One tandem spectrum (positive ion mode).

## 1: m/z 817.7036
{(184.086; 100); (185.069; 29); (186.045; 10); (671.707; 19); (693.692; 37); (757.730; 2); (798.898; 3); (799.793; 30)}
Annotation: Best ion formula, uncertain: C47H96N2O6P+. The selected precursor is its M+2 isotope peak. Eluted at 24.1 min.

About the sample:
Sample origin: Homo sapiens
Acquired on: LTQ Velos ETD
Clinical group: reference population, no known metabolic disease
Material: blood plasma
Method: LC-MS/MS lipidomics positive mode
Study: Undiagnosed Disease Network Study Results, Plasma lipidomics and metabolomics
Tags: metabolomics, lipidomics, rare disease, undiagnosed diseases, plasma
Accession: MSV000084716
